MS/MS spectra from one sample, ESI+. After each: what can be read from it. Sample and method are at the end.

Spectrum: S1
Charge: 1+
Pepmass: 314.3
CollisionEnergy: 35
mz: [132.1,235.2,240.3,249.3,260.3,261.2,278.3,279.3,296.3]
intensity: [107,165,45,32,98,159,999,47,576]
Best ion formula, uncertain: C18H36NO3+. This scan alone may not settle the call. Observed at 1982 s.

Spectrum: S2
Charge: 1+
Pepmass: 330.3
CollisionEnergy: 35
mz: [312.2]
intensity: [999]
Best ion formula, uncertain: C18H36NO4+. This scan alone may not settle the call. Observed at 2013 s.

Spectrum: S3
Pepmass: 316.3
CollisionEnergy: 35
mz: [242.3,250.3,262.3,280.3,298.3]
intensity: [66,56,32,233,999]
The ion is C18H38NO3+. This scan alone may not settle the call. The spectrum may be mixed. Observed at 2010 s.

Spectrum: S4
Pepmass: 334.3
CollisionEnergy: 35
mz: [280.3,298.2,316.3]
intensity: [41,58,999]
Best ion formula, uncertain: C18H40NO4+. (p = 0.88). Observed at 2013 s.

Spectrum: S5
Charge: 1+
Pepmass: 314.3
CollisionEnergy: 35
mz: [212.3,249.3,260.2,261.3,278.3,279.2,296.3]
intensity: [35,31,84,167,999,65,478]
Best ion formula, uncertain: C18H36NO3+. This scan alone may not settle the call. Observed at 1987 s.

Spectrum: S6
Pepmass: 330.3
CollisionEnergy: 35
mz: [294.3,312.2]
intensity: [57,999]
The ion is C18H36NO4+. This scan alone may not settle the call. (p = 0.98). Observed at 2012 s.

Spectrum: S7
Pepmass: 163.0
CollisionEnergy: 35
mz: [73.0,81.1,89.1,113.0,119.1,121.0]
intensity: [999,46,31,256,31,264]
Best ion formula, uncertain: C6H11OS2+. This scan alone may not settle the call. Observed at 1935 s.

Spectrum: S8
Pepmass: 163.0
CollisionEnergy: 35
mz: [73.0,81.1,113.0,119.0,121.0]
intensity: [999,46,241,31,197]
Best ion formula, uncertain: C6H11OS2+. This scan alone may not settle the call. Observed at 1941 s.

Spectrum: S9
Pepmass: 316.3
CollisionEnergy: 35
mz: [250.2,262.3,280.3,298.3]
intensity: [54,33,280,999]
Best ion formula, uncertain: C18H38NO3+. This scan alone may not settle the call. The spectrum may be mixed. Observed at 2007 s.

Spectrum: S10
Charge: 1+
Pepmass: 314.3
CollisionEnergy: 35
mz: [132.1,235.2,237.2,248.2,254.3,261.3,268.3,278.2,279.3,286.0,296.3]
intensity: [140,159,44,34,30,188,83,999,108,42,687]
Best ion formula, uncertain: C18H36NO3+. This scan alone may not settle the call. Observed at 1989 s.

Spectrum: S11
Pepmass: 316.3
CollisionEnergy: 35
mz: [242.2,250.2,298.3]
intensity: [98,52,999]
Best ion formula, uncertain: C18H38NO3+. This scan alone may not settle the call. The spectrum may be mixed. Observed at 2009 s.

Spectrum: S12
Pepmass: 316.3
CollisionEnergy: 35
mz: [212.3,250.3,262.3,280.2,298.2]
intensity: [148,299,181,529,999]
Best ion formula, uncertain: C18H38NO3+. This scan alone may not settle the call. The spectrum may be mixed. Observed at 1999 s.

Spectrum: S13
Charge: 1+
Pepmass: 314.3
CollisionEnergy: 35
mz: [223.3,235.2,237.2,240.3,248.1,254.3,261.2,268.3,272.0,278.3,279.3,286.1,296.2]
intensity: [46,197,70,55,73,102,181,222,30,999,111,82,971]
Best ion formula, uncertain: C18H36NO3+. This scan alone may not settle the call. Observed at 1991 s.

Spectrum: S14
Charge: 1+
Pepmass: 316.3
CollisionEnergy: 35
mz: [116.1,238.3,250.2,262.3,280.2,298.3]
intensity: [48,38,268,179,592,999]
Best ion formula, uncertain: C18H38NO3+. This scan alone may not settle the call. The spectrum may be mixed. Observed at 2001 s.

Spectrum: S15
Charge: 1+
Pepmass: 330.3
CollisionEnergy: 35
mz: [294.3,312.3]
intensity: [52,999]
Best ion formula, uncertain: C18H36NO4+. (p = 0.77). Observed at 2015 s.

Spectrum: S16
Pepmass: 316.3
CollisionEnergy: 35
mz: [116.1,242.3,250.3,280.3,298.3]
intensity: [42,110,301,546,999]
Best ion formula, uncertain: C18H38NO3+. This scan alone may not settle the call. The spectrum may be mixed. Observed at 1997 s.

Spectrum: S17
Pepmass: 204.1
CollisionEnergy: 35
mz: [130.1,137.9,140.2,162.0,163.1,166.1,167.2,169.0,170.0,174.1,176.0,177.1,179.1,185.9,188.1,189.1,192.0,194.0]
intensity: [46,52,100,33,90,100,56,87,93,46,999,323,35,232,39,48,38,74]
Best ion formula, uncertain: C8H14NOS2+. This ion alone may not settle the call. Observed at 1935 s.

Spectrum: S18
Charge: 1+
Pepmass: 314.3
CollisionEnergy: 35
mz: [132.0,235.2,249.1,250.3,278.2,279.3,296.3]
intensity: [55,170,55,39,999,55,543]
Best ion formula, uncertain: C18H36NO3+. This scan alone may not settle the call. Observed at 1985 s.

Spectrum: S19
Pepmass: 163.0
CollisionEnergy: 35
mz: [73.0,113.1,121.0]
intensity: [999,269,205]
Best ion formula, uncertain: C6H11OS2+. This scan alone may not settle the call. Observed at 1938 s.

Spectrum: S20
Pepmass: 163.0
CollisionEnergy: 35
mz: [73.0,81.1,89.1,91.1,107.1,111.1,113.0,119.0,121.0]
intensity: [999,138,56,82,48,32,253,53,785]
Best ion formula, uncertain: C6H11OS2+. This scan alone may not settle the call. Observed at 1952 s.

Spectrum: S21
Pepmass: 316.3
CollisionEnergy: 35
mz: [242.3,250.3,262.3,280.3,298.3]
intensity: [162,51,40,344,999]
The ion is C18H38NO3+. This scan alone may not settle the call. The spectrum may be mixed. Observed at 2014 s.

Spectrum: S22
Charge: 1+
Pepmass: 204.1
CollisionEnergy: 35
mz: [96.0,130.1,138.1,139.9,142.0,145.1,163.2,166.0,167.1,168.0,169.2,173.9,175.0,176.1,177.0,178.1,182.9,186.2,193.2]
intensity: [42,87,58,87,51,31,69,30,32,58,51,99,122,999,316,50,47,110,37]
Best ion formula, uncertain: C8H14NOS2+. This ion alone may not settle the call. Observed at 1933 s.

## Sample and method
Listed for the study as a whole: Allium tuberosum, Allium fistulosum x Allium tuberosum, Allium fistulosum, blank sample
Instrument: LTQ-FT (Thermo Fisher Scientific)
Sample: cultivar: Nakamidori; tissue: leaf; organism: Allium fistulosum x Allium tuberosum
Dataset: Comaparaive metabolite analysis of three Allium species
